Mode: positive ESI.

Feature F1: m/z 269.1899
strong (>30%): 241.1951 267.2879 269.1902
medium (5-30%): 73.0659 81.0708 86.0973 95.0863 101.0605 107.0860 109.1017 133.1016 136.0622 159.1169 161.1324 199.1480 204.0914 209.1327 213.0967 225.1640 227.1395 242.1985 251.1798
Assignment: Mass differences fit H2O to 251.1798, CO to 241.1951. By mass alone: 161.1324 C12H17+, 159.1169 C12H15+, 133.1016 C10H13+, 109.1017 C8H13+, 107.0860 C8H11+, 95.0863 C7H11+, 81.0708 C6H9+, 73.0659 C4H9O+. Retention 11.9 min.

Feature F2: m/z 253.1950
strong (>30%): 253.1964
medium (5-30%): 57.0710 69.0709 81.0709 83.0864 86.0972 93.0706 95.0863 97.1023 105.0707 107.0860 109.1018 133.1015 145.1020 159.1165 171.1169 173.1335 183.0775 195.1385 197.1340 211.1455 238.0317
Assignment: Mass differences fit C4H8 to 197.1340. By mass alone: 173.1335 C13H17+, 171.1169 C13H15+, 159.1165 C12H15+, 145.1020 C11H13+, 133.1015 C10H13+, 109.1018 C8H13+, 107.0860 C8H11+, 105.0707 C8H9+, 97.1023 C7H13+, 95.0863 C7H11+, 93.0706 C7H9+, 83.0864 C6H11+, 81.0709 C6H9+, 69.0709 C5H9+. Retention 11.7 min.

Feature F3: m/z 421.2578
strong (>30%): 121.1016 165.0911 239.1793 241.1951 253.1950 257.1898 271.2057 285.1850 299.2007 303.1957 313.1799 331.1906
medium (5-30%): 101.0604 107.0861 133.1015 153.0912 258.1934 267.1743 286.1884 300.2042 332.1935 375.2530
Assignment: Likely formula C24H36O6 ([M+H]+, ion C24H37O6+). Estimated probability 0.81. Retention 11.7 min.
Assigned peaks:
  375.2530 = C23H35O4+ loss of CH2O2
  331.1906 = C20H27O4+ loss of C4H10O2
  303.1957 = C19H27O3+ loss of C5H10O3
  299.2007 = C20H27O2+ loss of C4H10O4
  285.1850 = C19H25O2+ loss of C5H12O4
  271.2057 = C19H27O+ loss of C5H10O5
  257.1898 = C18H25O+ loss of C6H12O5
  253.1950 = C19H25+ loss of C5H12O6
  241.1951 = C18H25+ loss of C6H12O6
  239.1793 = C18H23+ loss of C6H14O6
  165.0911 = C10H13O2+
  153.0912 = C9H13O2+
  133.1015 = C10H13+
  121.1016 = C9H13+
  107.0861 = C8H11+
  101.0604 = C5H9O2+

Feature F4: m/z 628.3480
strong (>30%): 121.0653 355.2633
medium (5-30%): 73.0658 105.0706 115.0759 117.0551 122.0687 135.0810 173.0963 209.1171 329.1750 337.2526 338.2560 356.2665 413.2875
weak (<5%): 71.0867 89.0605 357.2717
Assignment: By mass alone: 117.0551 C5H9O3+, 115.0759 C6H11O2+, 105.0706 C8H9+, 73.0658 C4H9O+. Retention 11.8 min.

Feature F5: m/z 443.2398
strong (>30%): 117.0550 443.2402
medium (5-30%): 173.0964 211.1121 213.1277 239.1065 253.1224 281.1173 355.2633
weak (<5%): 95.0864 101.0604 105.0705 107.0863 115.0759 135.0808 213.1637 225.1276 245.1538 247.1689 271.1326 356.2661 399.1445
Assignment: Best ion formula, uncertain: C24H36NaO6+. Estimated probability 0.84. Retention 11.7 min.
Assigned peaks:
  443.2402 = precursor
  245.1538 = C16H21O2+ loss of C8H15NaO4
  239.1065 = C16H15O2+
  225.1276 = C16H17O+
  213.1637 = C16H21+
  213.1277 = C15H17O+
  211.1121 = C15H15O+
  173.0964 = C12H13O+
  117.0550 = C5H9O3+
  115.0759 = C6H11O2+
  107.0863 = C8H11+
  105.0705 = C8H9+
  101.0604 = C5H9O2+
  95.0864 = C7H11+

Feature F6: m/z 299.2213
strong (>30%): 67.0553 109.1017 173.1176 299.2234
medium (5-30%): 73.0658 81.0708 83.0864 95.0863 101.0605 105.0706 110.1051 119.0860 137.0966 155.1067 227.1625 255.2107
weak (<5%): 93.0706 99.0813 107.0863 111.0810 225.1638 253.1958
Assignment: Best ion formula, uncertain: C17H31O4+. Estimated probability 0.79. Retention 11.5 min.
Assigned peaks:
  299.2234 = precursor
  173.1176 = C9H17O3+ loss of C8H14O
  155.1067 = C9H15O2+ loss of C8H16O2
  137.0966 = C9H13O+ loss of C8H18O3
  119.0860 = C9H11+ loss of C8H20O4
  111.0810 = C7H11O+ loss of C10H20O3
  109.1017 = C8H13+ loss of C9H18O4
  107.0863 = C8H11+ loss of C9H20O4
  105.0706 = C8H9+ loss of C9H22O4
  101.0605 = C5H9O2+ loss of C12H22O2
  99.0813 = C6H11O+
  95.0863 = C7H11+
  93.0706 = C7H9+
  83.0864 = C6H11+
  81.0708 = C6H9+
  73.0658 = C4H9O+
  67.0553 = C5H7+

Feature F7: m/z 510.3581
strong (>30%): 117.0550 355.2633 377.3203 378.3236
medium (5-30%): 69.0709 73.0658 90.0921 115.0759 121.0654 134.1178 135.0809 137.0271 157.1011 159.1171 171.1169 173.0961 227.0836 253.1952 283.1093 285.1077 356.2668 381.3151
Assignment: By mass alone: 171.1169 C13H15+, 159.1171 C12H15+, 157.1011 C12H13+, 134.1178 C6H16NO2+, 117.0550 C5H9O3+, 115.0759 C6H11O2+, 90.0921 C4H12NO+, 73.0658 C4H9O+, 69.0709 C5H9+. Retention 11.8 min.

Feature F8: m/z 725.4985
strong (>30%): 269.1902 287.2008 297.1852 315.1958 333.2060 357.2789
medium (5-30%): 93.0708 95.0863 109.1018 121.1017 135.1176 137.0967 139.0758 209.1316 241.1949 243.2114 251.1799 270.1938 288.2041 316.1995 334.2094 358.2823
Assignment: Best ion formula, uncertain: C44H69O8+. Estimated probability 0.77. Retention 11.9 min.
Assigned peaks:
  357.2789 = C24H37O2+
  333.2060 = C20H29O4+
  315.1958 = C20H27O3+
  297.1852 = C20H25O2+
  287.2008 = C19H27O2+
  269.1902 = C19H25O+
  251.1799 = C19H23+
  243.2114 = C18H27+
  241.1949 = C18H25+
  139.0758 = C8H11O2+
  137.0967 = C9H13O+
  135.1176 = C10H15+
  121.1017 = C9H13+
  109.1018 = C8H13+
  95.0863 = C7H11+
  93.0708 = C7H9+

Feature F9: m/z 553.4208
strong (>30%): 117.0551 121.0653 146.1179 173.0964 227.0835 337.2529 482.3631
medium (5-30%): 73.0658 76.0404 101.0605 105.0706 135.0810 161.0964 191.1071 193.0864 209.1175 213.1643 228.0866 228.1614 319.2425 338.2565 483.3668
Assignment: Likely formula C31H53NO6 ([M+NH4]+, ion C31H57N2O6+). Class: Steroids and steroid derivatives. Estimated probability 0.99. Retention 11.9 min.
Assigned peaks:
  482.3631 = C31H48NO3+ loss of H9NO3
  213.1643 = C16H21+
  209.1175 = C12H17O3+
  193.0864 = C11H13O3+
  191.1071 = C12H15O2+
  173.0964 = C12H13O+
  161.0964 = C11H13O+
  146.1179 = C7H16NO2+
  117.0551 = C5H9O3+
  105.0706 = C8H9+
  101.0605 = C5H9O2+
  76.0404 = C2H6NO2+
  73.0658 = C4H9O+

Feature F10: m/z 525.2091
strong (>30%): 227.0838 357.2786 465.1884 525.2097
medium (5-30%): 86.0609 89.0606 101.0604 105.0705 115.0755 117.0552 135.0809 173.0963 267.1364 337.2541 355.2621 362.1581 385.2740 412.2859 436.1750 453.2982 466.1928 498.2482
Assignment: Likely formula C27H34O9 ([M+Na]+, ion C27H34NaO9+). Estimated probability 0.77. Retention 11.7 min.
Assigned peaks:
  525.2097 = precursor
  465.1884 = C25H30NaO7+ loss of C2H4O2
  436.1750 = C22H28O9+•
  362.1581 = C16H26O9+•
  267.1364 = C16H20NaO2+
  173.0963 = C12H13O+
  117.0552 = C5H9O3+
  115.0755 = C6H11O2+
  105.0705 = C8H9+
  101.0604 = C5H9O2+
  89.0606 = C4H9O2+

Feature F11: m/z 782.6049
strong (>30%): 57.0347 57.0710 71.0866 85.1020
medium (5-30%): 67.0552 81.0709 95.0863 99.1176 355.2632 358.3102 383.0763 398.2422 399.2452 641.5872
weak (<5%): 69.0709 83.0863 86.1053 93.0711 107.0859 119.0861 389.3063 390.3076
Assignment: Best ion formula, uncertain: C45H85NO7P+. Class: Glycerophospholipids. Estimated probability 0.78. Retention 11.6 min.
Assigned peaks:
  641.5872 = C43H77O3+ loss of C2H8NO4P
  389.3063 = C25H41O3+
  358.3102 = C24H40NO+
  119.0861 = C9H11+
  107.0859 = C8H11+
  99.1176 = C7H15+
  95.0863 = C7H11+
  93.0711 = C7H9+
  85.1020 = C6H13+
  83.0863 = C6H11+
  81.0709 = C6H9+
  71.0866 = C5H11+
  69.0709 = C5H9+
  67.0552 = C5H7+
  57.0710 = C4H9+
  57.0347 = C3H5O+

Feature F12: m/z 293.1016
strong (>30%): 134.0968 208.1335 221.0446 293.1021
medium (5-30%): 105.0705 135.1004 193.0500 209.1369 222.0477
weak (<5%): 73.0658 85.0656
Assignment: Best ion formula, uncertain: C15H17O6+. Some main peaks are unassigned, so the spectrum may be mixed. Retention 11.7 min.

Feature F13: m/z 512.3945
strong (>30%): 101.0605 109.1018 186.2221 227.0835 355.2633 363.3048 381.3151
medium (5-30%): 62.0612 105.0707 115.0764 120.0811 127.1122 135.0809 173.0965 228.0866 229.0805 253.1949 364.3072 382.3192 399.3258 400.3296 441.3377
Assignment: Composition C29H54NO6+; not identified further. Class: Steroids and steroid derivatives. Estimated probability 0.91. Retention 11.5 min.
Assigned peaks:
  441.3377 = C29H45O3+ loss of H9NO3
  399.3258 = C27H43O2+ loss of C2H11NO4
  381.3151 = C27H41O+ loss of C2H13NO5
  363.3048 = C27H39+ loss of C2H15NO6
  253.1949 = C19H25+
  186.2221 = C12H28N+
  173.0965 = C12H13O+
  127.1122 = C8H15O+
  115.0764 = C6H11O2+
  109.1018 = C8H13+
  105.0707 = C8H9+
  101.0605 = C5H9O2+

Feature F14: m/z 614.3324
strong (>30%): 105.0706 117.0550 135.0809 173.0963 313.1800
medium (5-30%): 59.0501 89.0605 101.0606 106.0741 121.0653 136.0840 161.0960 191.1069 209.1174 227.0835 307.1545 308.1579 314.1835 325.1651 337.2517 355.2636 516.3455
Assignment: By mass alone: 117.0550 C5H9O3+, 105.0706 C8H9+, 101.0606 C5H9O2+, 89.0605 C4H9O2+, 59.0501 C3H7O+. Retention 11.6 min.

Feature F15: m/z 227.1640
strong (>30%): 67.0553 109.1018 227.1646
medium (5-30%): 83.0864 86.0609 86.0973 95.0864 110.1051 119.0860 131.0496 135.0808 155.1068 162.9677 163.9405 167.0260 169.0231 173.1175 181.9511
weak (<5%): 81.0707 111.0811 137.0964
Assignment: By mass alone: 109.1018 C8H13+, 95.0864 C7H11+, 83.0864 C6H11+, 67.0553 C5H7+. Retention 11.6 min.

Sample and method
Organism or sample type: Fusarium fujikuroi
Mass spectrometer: Q Exactive
Material: culture extract
Treatment: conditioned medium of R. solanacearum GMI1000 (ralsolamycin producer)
Medium: low-nitrogen ICI medium (6 mM NH4NO3)
Data set: Fusarium
Accession: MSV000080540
